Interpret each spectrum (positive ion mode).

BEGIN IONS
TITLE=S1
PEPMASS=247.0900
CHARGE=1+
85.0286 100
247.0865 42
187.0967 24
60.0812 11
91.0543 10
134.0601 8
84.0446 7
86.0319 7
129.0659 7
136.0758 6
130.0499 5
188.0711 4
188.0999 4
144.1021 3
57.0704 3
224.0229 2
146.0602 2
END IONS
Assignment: Formula candidates: C10H13F2N2O3+ (75% of fragment height). Small ions: 91.0543 C7H7+, 84.0446 C4H6NO+, 60.0812 C3H10N+. Eluted at 1.3 min.

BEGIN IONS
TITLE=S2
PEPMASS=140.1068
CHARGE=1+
140.1071 100 precursor
116.9660 84
98.0601 55 C5H8NO+ (C3H6 lost)
95.0855 53 C7H11+ (CH3NO lost)
71.0495 43 C4H7O+ (C4H7N lost)
108.0807 36 C7H10N+ (CH4O lost)
56.9653 33
81.0701 31 C6H9+ (C2H5NO lost)
97.0648 26 C6H9O+ (C2H5N lost)
95.0492 24 C6H7O+ (C2H7N lost)
67.0546 20 C5H7+ (C3H7NO lost)
98.9842 15
99.0440 12
72.0811 12 C4H10N+ (C4H4O lost)
95.0128 12
80.9452 10
122.0965 9 C8H12N+ (H2O lost)
123.0803 9 C8H11O+ (NH3 lost)
113.0597 8
99.0803 7 C6H11O+ (C2H3N lost)
93.0699 7 C7H9+ (CH5NO lost)
109.0283 7
END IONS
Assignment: Likely formula C8H13NO ([M+H]+, ion C8H14NO+). (p = 0.73). Eluted at 1.3 min.

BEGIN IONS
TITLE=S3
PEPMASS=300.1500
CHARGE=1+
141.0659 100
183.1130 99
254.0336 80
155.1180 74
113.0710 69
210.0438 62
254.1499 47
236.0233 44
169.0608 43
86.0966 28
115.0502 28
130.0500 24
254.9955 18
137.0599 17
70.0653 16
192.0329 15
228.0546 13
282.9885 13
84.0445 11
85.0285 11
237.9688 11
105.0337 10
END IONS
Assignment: Small ions: 141.0659 C6H9N2O2+, 115.0502 C4H7N2O2+, 113.0710 C5H9N2O+, 86.0966 C5H12N+, 85.0285 C4H5O2+, 84.0445 C4H6NO+, 70.0653 C4H8N+. Possible markers: 86.0966 (leucine or isoleucine immonium), 70.0653 (proline immonium). Eluted at 1.5 min.

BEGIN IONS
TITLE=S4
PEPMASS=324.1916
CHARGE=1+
163.0867 100 C9H11N2O+ (C7H15NO3 lost)
324.1915 67 precursor
85.0286 37 C4H5O2+
265.1181 37 C13H17N2O4+ (C3H9N lost)
135.0916 36 C8H11N2+ (C8H15NO4 lost)
181.0972 34 C9H13N2O2+ (C7H13NO2 lost)
60.0812 19 C3H10N+
144.1019 11 C7H14NO2+ (C9H12N2O2 lost)
195.1129 10 C10H15N2O2+ (C6H11NO2 lost)
162.1125 7 C7H16NO3+ (C9H10N2O lost)
118.0651 5 C8H8N+
164.0904 4
121.0285 4 C7H5O2+
105.0336 4
132.0444 3
208.0055 2
103.0755 2
266.1218 2
END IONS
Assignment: Tentative composition C16H26N3O4+. (p = 0.51). Eluted at 1.5 min.

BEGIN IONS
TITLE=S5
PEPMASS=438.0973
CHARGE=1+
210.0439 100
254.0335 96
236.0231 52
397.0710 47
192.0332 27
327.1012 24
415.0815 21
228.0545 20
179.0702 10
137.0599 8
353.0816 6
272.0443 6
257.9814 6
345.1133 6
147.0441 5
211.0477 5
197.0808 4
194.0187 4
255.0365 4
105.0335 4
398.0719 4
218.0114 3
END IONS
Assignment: Formula candidates: C18H20N3O8S+ (94% of fragment height). Eluted at 1.5 min.

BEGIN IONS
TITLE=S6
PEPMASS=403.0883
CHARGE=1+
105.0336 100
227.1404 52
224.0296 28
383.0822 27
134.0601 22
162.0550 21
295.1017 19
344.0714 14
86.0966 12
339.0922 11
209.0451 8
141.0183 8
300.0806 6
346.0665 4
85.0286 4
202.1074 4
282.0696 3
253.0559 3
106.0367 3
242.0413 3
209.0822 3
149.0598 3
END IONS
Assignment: Neutral losses: HF to 383.0822. Small ions: 86.0966 C5H12N+. Eluted at 1.5 min.

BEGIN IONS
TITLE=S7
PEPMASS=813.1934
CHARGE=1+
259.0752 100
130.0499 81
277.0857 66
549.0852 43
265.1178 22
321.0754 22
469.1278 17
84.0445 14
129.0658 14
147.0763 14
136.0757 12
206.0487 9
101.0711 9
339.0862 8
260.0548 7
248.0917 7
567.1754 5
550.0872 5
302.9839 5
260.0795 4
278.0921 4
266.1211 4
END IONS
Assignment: Small ions: 147.0763 C5H11N2O3+, 130.0499 C5H8NO3+, 129.0658 C5H9N2O2+, 101.0711 C4H9N2O+, 84.0445 C4H6NO+. Eluted at 1.7 min.

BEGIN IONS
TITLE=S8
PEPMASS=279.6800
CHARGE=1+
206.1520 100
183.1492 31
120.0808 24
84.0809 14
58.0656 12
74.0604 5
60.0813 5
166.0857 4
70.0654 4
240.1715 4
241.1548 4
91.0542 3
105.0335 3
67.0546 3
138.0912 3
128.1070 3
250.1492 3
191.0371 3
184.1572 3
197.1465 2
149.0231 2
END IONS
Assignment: Small ions: 58.0656 C3H8N+. Eluted at 1.7 min.

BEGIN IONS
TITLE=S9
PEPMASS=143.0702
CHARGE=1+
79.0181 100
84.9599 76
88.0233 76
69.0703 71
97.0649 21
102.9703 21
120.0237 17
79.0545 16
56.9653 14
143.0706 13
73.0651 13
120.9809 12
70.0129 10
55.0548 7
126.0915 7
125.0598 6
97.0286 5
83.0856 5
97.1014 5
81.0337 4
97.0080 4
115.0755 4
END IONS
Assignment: Likely formula C7H10O3 ([M+H]+, ion C7H11O3+). Eluted at 1.8 min.

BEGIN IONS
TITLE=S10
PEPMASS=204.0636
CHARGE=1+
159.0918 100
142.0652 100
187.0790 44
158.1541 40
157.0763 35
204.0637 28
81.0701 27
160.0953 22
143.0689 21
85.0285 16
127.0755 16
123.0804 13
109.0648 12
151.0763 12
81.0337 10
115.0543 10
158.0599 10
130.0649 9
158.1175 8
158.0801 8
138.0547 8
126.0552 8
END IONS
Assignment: Ion formula C9H11NNaO3+; adduct and structure open. This ion alone may not settle the call. Some main peaks are unassigned, so the spectrum may be mixed. Eluted at 1.8 min.

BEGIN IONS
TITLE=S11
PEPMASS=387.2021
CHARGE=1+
175.1482 100 C13H19+
133.1012 65 C10H13+
119.0856 50 C9H11+
135.1168 15 C10H15+
193.1587 13 C13H21O+ (C6H10O7 lost)
95.0856 10 C7H11+
176.1516 6
81.0701 5 C6H9+
99.0805 5 C6H11O+
105.0699 4 C8H9+
107.0856 4
211.1694 4
134.1044 3
123.1167 3
141.0181 3
113.0961 3
147.1169 2
END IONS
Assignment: Likely formula C19H30O8 ([M+H]+, ion C19H31O8+). (p = 0.83). Eluted at 1.8 min.

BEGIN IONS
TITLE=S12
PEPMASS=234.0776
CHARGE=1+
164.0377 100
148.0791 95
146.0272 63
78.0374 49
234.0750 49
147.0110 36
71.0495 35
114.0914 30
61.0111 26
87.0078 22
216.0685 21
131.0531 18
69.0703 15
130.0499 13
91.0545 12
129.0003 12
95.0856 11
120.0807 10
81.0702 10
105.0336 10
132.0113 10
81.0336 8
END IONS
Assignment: Small ions: 130.0499 C5H8NO3+, 120.0807 C8H10N+, 95.0856 C7H11+, 91.0545 C7H7+, 87.0078 C3H3O3+, 81.0702 C6H9+, 71.0495 C4H7O+, 69.0703 C5H9+. Eluted at 1.9 min.

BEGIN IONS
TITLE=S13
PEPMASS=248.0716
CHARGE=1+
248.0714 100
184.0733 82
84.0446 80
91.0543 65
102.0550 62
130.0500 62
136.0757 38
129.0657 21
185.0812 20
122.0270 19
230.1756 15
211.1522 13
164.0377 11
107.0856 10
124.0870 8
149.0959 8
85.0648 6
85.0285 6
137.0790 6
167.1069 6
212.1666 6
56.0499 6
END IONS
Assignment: Small ions: 130.0500 C5H8NO3+, 129.0657 C5H9N2O2+, 102.0550 C4H8NO2+, 91.0543 C7H7+, 85.0285 C4H5O2+, 84.0446 C4H6NO+, 56.0499 C3H6N+. Possible markers: 91.0543 (benzyl or tropylium), 84.0446 (glutamate or glutamine fragment). Eluted at 1.9 min.

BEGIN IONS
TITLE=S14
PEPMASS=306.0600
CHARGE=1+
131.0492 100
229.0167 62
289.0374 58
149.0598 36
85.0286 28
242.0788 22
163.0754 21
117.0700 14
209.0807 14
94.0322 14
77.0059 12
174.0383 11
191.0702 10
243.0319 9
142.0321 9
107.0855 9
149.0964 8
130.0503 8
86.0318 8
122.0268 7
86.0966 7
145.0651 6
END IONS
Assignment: Small ions: 130.0503 C5H8NO3+, 117.0700 C9H9+, 86.0966 C5H12N+, 85.0286 C4H5O2+. Eluted at 1.9 min.

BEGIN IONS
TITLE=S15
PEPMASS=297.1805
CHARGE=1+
136.0758 100 C8H10NO+ (C7H15NO3 lost)
297.1804 57 precursor
85.0285 29 C4H5O2+
60.0812 14 C3H10N+
238.1076 8 C12H16NO4+ (C3H9N lost)
154.0863 5 C8H12NO2+ (C7H13NO2 lost)
200.0352 4
144.1021 4
137.0794 3
87.0443 3
103.0390 3
174.0909 2
84.0811 2
END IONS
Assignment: Ion formula C15H25N2O4+; adduct and structure open. A better scan would help confirm this. (p = 0.92). Eluted at 1.9 min.

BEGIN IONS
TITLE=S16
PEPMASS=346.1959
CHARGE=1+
187.1078 100 C8H15N2O3+ (C7H13NO3 lost)
72.0811 52 C4H10N+
201.1234 49 C9H17N2O3+ (C6H11NO3 lost)
86.0966 43 C5H12N+
141.1022 21 C7H13N2O+
215.1030 19 C9H15N2O4+ (C6H13NO2 lost)
132.1018 13 C6H14NO2+
169.0975 12 C8H13N2O2+ (C7H15NO4 lost)
229.1174 9 C10H17N2O4+ (C5H11NO2 lost)
170.0810 7 C8H12NO3+ (C7H16N2O3 lost)
85.0286 7 C4H5O2+
170.1176 5 C9H16NO2+ (C6H12N2O4 lost)
116.0706 4 C5H10NO2+
153.0659 4 C7H9N2O2+ (C8H19NO4 lost)
169.0854 4
88.0394 4
74.0241 3
100.0758 3
128.0706 3
247.1295 3
188.1117 3
130.0501 3
END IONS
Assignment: Tentatively Asp-Val-Leu, CC(C)CC(NC(=O)C(NC(=O)C(N)CC(=O)O)C(C)C)C(=O)O or a related isomer (C15H27N3O6, [M+H]+). (p = 0.50). Eluted at 1.9 min.

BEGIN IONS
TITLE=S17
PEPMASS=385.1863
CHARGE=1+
149.0963 100 C10H13O+
209.0788 100
133.1012 74 C10H13+
209.1538 73 C13H21O2+ (C6H8O6 lost)
191.1431 64 C13H19O+ (C6H10O7 lost)
193.0860 48 C11H13O3+ (C8H16O5 lost)
102.0914 41
175.0754 34 C11H11O2+
133.0649 28 C9H9O+
173.1324 27 C13H17+
151.1118 23 C10H15O+
95.0857 23 C7H11+
139.0392 17 C7H7O3+
107.0855 16 C8H11+
121.1011 16 C9H13+
125.0962 16 C8H13O+
209.1295 15
137.0965 14 C9H13O+
191.1188 14
141.0185 14 C6H5O4+
163.1482 13 C12H19+
149.1327 13 C11H17+
END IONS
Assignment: Tentative composition C19H29O8+. (p = 0.57). Eluted at 2.0 min.

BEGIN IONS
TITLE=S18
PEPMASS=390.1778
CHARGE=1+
197.1174 100 C11H17O3+ (C6H11NO6 lost)
179.1068 21 C11H15O2+
135.1169 12 C10H15+
141.0183 10 C6H5O4+
151.0755 8 C9H11O2+
149.0235 8 C8H5O3+
179.0707 8 C10H11O3+
197.0814 7 C10H13O4+ (C7H15NO5 lost)
373.1494 6 C17H25O9+ (NH3 lost)
85.0286 6 C4H5O2+
198.1207 6
107.0857 4 C8H11+
177.1639 4 C13H21+
161.0962 4
133.1012 3
215.0665 3
113.0234 2
159.0287 2
131.0338 2
137.0599 2
END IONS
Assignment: Likely formula C17H24O9 ([M+NH4]+, ion C17H28NO9+). (p = 0.79). Eluted at 2.1 min.

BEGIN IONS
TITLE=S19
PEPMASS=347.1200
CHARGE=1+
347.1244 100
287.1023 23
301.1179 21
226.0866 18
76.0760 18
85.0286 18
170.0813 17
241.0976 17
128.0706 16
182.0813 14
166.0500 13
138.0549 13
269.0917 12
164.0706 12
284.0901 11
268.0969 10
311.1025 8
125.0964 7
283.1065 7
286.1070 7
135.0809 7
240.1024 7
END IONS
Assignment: Small ions: 135.0809 C9H11O+, 125.0964 C8H13O+, 85.0286 C4H5O2+, 76.0760 C3H10NO+. Eluted at 2.1 min.

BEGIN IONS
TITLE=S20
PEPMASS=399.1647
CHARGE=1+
205.1225 100 C13H17O2+ (C6H10O7 lost)
175.1119 96 C12H15O+
165.0912 80 C10H13O2+
177.1275 51 C12H17O+
187.1118 47 C13H15O+
223.1317 41
163.1119 40 C11H15O+
135.0804 30 C9H11O+
159.1171 28 C12H15+
85.0286 27 C4H5O2+
223.0608 25 C11H11O5+ (C8H16O4 lost)
145.1011 24 C11H13+
141.0182 19 C6H5O4+
113.0233 15 C5H5O3+
131.0338 14 C5H7O4+
147.0804 13 C10H11O+
223.0955 11 C12H15O4+ (C7H12O5 lost)
121.1012 11 C9H13+
119.0857 10 C9H11+
159.0286 9 C6H7O5+
123.0807 8 C8H11O+
161.0963 8 C11H13O+
END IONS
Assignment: Tentative composition C19H27O9+. (p = 0.52). Eluted at 2.1 min.

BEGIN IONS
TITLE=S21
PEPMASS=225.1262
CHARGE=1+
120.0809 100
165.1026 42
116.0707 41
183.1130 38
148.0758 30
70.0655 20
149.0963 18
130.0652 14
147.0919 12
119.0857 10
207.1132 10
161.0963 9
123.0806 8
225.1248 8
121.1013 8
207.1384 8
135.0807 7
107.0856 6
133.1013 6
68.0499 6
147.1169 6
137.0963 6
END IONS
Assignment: Small ions: 149.0963 C10H13O+, 147.1169 C11H15+, 137.0963 C9H13O+, 135.0807 C9H11O+, 133.1013 C10H13+, 121.1013 C9H13+, 119.0857 C9H11+, 107.0856 C8H11+. Eluted at 2.3 min.

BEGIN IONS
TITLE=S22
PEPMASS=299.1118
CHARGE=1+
210.0525 100 C10H10O5+•
207.0654 63 C11H11O4+ (C3H8O3 lost)
225.0761 51 C11H13O5+ (C3H6O2 lost)
184.0065 44
193.0495 23 C10H9O4+ (C4H10O3 lost)
175.0391 22
148.0506 13
136.0396 10
147.0442 10 C9H7O2+ (C5H12O5 lost)
57.0340 10 C3H5O+
120.0445 9
116.0277 9
223.0603 9 C11H11O5+ (C3H8O2 lost)
81.0701 7 C6H9+
121.0649 7 C8H9O+ (C6H10O6 lost)
91.0544 6 C7H7+
123.0441 6 C7H7O2+ (C7H12O5 lost)
75.0444 6 C3H7O2+
119.0493 6 C8H7O+ (C6H12O6 lost)
93.0337 5 C6H5O+
93.0699 5 C7H9+
95.0856 5 C7H11+
END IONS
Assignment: Likely formula C14H18O7 ([M+H]+, ion C14H19O7+). (p = 0.83). Eluted at 2.4 min.
Chance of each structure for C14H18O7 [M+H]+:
  5% COc1cc(C=CC(=O)O)cc(OC)c1OCC(O)CO (in silico)
  5% COc1cc(C=CC(=O)O)cc(OC)c1OC(CO)CO (in silico)
  90% not listed

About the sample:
Source: Homo sapiens
MS platform: Q Exactive
Study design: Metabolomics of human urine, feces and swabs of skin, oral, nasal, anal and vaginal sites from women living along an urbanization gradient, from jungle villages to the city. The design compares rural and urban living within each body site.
Extract: methanol
Clinical group: healthy
Method: C18 positive ESI, Q Exactive
Material: urine
Study: Amerindians UrbanizationGradient
